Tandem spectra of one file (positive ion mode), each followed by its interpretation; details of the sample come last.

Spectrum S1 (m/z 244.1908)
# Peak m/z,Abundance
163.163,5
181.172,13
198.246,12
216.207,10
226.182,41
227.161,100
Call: Best ion formula, uncertain: C13H26NO3+. Retention time: 1564 s.

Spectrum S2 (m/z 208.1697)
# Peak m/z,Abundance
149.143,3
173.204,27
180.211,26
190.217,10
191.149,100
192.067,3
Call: Best ion formula, uncertain: C13H22NO+. Much of the strong signal is not assigned to this ion. Retention time: 1567 s.

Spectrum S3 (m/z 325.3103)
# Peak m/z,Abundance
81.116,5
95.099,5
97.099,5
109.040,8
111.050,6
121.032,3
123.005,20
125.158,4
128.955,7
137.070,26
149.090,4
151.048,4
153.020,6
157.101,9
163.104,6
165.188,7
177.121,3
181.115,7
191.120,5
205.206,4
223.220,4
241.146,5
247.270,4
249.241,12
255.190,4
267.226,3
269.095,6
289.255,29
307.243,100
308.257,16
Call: Ion formula C21H41O2+; adduct and structure open. This scan alone may not settle the call. Much of the strong signal is not assigned to this ion. Retention time: 1577 s.

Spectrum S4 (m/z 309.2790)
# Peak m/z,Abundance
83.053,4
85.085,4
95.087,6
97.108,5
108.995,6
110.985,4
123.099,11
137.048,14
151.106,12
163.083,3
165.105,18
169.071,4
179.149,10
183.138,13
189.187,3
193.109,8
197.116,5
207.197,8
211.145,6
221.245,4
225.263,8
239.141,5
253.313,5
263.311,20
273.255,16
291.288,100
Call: Best ion formula, uncertain: C20H37O2+. Much of the strong signal is not assigned to this ion. Retention time: 1581 s.

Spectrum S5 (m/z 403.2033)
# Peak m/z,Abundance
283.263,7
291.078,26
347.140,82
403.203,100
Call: Best ion formula, uncertain: C23H32O4P+. Retention time: 1591 s.
Ranked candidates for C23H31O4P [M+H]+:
Cc1cc2c(c(C(C)(C)C)c1)OP(=O)(O)Oc1c(cc(C)cc1C(C)(C)C)C2: 0.40
something else: 0.60
Peak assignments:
291.078 C15H16O4P+
347.140 C19H24O4P+ loss of C4H8
403.203 C23H32O4P+ (precursor)

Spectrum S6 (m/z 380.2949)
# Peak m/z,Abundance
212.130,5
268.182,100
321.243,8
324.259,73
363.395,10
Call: Ion formula C26H38NO+; adduct and structure open. This scan alone may not settle the call. Retention time: 1598 s.
Peak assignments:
268.182 C19H24O+•

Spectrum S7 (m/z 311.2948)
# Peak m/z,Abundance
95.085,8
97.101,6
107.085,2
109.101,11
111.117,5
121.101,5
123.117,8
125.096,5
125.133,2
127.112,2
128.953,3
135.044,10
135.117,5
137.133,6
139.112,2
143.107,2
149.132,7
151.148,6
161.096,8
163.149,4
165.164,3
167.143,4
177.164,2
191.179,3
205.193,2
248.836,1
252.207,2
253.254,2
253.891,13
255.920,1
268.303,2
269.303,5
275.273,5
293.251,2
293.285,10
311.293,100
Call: C20H39O2+; most likely C20H38O2 as [M+H]+. No structure assigned. Retention time: 1600 s.
Peak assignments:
95.085 C7H11+
97.101 C7H13+
107.085 C8H11+
109.101 C8H13+
111.117 C8H15+
121.101 C9H13+
123.117 C9H15+
125.096 C8H13O+
125.133 C9H17+
127.112 C8H15O+
135.117 C10H15+
137.133 C10H17+
139.112 C9H15O+
143.107 C8H15O2+
149.132 C11H17+
151.148 C11H19+
163.149 C12H19+
165.164 C12H21+
167.143 C11H19O+
253.254 C17H33O+ loss of C3H6O
275.273 C20H35+ loss of 2 H2O
293.285 C20H37O+ loss of H2O
311.293 C20H39O2+ (precursor)

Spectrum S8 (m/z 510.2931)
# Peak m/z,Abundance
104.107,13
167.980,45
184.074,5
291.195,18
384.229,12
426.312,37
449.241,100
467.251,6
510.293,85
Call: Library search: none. Formula candidates: C27H41N3NaO5+, score 0.09. Small ions: 104.107 C5H14NO+. Retention time: 1608 s.

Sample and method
Species: Homo sapiens
MS platform: LTQ Orbitrap Velos
Time: 0 h
Method: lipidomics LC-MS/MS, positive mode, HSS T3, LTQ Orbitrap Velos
Material: primary lung fibroblasts
Treatment: icMERS-CoV infection
Project: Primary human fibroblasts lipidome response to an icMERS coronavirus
